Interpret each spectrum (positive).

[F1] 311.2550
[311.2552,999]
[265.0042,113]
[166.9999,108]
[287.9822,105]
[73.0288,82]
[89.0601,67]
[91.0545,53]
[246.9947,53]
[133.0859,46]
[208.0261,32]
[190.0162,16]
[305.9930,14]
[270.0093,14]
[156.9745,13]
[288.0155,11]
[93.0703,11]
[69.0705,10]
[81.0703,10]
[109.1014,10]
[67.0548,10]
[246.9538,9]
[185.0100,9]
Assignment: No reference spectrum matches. No confident formula. By mass alone: 109.1014 C8H13+, 93.0703 C7H9+, 91.0545 C7H7+, 89.0601 C4H9O2+, 81.0703 C6H9+, 73.0288 C3H5O2+, 69.0705 C5H9+, 67.0548 C5H7+. Commonly read as 91.0545 (benzyl or tropylium), 89.0601 (polyethylene glycol unit), though other structures fit. RT = 48 s

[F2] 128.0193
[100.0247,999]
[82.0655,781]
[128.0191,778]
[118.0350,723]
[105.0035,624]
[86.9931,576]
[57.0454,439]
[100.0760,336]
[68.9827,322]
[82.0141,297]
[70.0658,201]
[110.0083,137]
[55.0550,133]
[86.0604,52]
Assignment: Reads as magnesium adduct ion (MgC3H6NO3+). (p = 0.87). RT = 49 s

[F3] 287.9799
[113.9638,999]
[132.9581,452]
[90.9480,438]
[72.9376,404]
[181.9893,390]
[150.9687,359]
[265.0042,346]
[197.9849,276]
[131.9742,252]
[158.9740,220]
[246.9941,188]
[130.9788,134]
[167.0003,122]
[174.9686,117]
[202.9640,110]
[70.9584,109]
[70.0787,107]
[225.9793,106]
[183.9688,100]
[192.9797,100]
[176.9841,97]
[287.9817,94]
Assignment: Reads as inorganic or metal-containing ion. (p = 0.80). RT = 50 s

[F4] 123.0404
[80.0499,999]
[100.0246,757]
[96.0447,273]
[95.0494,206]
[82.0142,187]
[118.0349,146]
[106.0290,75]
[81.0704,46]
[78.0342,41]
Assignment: Reads as magnesium adduct ion (MgC4H7N2O+). (p = 0.75). RT = 54 s

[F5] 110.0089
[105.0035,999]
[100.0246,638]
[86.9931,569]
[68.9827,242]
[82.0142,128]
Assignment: Reads as magnesium adduct ion (MgC3H4NO2+). (p = 0.97). RT = 56 s

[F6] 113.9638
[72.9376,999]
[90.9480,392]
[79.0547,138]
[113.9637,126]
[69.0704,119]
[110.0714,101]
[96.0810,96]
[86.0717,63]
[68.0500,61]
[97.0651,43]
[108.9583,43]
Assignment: Reads as iron adduct ion (FeC2H4NO+). (p = 0.97). RT = 56 s

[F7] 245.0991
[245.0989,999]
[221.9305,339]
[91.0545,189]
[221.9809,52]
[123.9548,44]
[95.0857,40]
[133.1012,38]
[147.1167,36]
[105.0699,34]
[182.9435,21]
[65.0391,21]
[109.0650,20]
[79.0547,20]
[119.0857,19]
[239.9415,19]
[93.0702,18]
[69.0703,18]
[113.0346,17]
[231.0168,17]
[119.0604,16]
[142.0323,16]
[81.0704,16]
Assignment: Ion formula probably C9H18NaO6+. This ion alone may not settle the call. RT = 56 s

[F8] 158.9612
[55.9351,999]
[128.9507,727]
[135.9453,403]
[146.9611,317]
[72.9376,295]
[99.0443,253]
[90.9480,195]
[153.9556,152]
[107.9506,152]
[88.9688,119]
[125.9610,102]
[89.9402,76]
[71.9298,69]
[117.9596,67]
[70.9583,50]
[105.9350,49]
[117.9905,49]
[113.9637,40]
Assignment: Reads as inorganic or metal-containing ion. (p = 0.80). RT = 56 s

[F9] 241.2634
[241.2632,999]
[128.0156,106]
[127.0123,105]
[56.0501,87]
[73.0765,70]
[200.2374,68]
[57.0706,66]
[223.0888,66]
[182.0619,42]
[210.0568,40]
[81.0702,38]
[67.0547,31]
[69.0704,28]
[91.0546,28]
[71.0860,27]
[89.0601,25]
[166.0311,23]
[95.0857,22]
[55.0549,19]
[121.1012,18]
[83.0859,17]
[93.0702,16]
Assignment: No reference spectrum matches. No confident formula. By mass alone: 83.0859 C6H11+, 73.0765 C3H9N2+, 71.0860 C5H11+, 69.0704 C5H9+, 57.0706 C4H9+, 56.0501 C3H6N+, 55.0549 C4H7+. RT = 57 s

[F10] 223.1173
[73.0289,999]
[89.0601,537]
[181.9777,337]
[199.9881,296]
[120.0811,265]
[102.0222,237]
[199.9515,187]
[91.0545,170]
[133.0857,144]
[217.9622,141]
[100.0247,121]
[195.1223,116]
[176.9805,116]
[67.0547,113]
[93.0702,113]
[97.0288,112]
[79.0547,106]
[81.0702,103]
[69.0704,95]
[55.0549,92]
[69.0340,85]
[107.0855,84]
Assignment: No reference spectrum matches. No confident formula. Neutral losses: CO to 195.1223. By mass alone: 120.0811 C8H10N+, 93.0702 C7H9+, 91.0545 C7H7+, 89.0601 C4H9O2+, 81.0702 C6H9+, 79.0547 C6H7+, 73.0289 C3H5O2+, 69.0704 C5H9+, 69.0340 C4H5O+, 67.0547 C5H7+, 55.0549 C4H7+. Commonly read as 120.0811 (phenylalanine immonium), 91.0545 (benzyl or tropylium), 89.0601 (polyethylene glycol unit), though other structures fit. RT = 57 s

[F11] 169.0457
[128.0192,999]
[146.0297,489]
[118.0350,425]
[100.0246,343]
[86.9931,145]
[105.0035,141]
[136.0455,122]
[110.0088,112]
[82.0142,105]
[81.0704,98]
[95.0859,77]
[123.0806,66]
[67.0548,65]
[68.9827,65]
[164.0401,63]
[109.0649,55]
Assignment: Reads as magnesium adduct ion (MgC5H9N2O3+). A better scan would help confirm this. (p = 0.83). RT = 58 s

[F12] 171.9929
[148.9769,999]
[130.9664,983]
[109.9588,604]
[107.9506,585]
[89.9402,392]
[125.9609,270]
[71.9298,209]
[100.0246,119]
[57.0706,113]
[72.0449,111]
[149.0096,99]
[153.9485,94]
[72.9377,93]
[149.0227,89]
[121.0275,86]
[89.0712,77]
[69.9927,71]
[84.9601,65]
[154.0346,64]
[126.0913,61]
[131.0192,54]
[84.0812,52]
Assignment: Reads as inorganic or metal-containing ion. (p = 0.80). RT = 58 s

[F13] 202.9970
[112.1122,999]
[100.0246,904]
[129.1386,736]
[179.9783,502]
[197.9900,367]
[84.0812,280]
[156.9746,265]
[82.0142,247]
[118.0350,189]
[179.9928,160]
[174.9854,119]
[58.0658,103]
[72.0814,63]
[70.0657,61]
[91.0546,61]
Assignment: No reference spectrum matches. No confident formula. RT = 60 s

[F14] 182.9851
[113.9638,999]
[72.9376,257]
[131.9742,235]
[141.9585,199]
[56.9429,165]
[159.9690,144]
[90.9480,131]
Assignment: Reads as inorganic or metal-containing ion. (p = 0.80). RT = 60 s

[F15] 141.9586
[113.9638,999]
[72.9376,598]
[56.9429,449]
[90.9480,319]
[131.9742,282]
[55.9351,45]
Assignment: Reads as inorganic or metal-containing ion. (p = 0.80). RT = 61 s

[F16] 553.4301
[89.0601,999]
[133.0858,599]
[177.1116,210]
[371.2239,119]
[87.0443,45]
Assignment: C29H61O9+; most likely C29H60O9 as [M+H]+. No structure assigned. (p = 0.82). RT = 63 s.
Ranked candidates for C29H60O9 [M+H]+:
CCCCCCCCCCCC(C)OCCOCCOCCOCCOCCOCCOCCOCCO, p=14%
CCCCCCCCCCCCCOCCOCCOCCOCCOCCOCCOCCOCCO, p=11%
not listed, p=75%
Peak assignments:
89.0601 C4H9O2+
87.0443 C4H7O2+

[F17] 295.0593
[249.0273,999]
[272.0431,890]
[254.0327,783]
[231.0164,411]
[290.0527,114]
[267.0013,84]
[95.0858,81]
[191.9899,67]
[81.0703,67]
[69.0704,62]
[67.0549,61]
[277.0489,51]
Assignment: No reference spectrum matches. No confident formula. By mass alone: 95.0858 C7H11+, 81.0703 C6H9+, 69.0704 C5H9+, 67.0549 C5H7+. RT = 63 s

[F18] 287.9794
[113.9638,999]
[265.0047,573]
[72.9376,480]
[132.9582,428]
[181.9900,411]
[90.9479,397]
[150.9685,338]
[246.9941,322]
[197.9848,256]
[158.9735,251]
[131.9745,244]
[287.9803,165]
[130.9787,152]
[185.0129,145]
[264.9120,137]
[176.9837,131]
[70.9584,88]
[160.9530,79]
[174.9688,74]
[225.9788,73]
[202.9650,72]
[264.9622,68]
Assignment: Reads as inorganic or metal-containing ion. (p = 0.80). RT = 67 s

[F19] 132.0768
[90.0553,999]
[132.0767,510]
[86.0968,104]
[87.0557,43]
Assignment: [M+H]+ of C4H9N3O2, probably Creatine, CN(CC(=O)O)C(=N)N. Likely class: Carboxylic acids and derivatives. (p = 0.88). RT = 68 s.
Ranked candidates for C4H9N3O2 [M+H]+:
Creatine, CN(CC(=O)O)C(=N)N, p=88%
not listed, p=12%
Peak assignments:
132.0767 C4H10N3O2+ precursor
90.0553 C3H8NO2+ loss of CH2N2
87.0557 C3H7N2O+ loss of CH3NO

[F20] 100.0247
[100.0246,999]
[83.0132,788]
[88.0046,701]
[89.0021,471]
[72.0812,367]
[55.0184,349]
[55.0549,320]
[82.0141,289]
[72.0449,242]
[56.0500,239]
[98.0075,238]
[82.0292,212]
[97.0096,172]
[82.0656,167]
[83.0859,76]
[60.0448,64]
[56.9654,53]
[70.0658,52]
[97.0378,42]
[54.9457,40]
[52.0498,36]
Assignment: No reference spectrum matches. No confident formula. Neutral losses: H2O to 82.0141. RT = 68 s

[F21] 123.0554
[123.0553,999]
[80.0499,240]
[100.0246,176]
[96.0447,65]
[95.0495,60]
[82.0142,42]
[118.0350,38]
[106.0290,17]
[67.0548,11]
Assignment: [M+H]+ of C6H6N2O, probably Nicotinamide, NC(=O)c1cccnc1. RT = 68 s

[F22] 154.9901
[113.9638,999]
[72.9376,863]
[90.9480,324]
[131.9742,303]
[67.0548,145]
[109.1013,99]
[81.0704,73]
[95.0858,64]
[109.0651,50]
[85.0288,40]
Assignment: Reads as inorganic or metal-containing ion. (p = 0.80). RT = 68 s

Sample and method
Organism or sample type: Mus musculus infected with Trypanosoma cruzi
Instrument: q-exactive plus
Health: chronic Chagas disease
Treatment: Trypanosoma cruzi infection
Material: left ventricle, inner wall
Project: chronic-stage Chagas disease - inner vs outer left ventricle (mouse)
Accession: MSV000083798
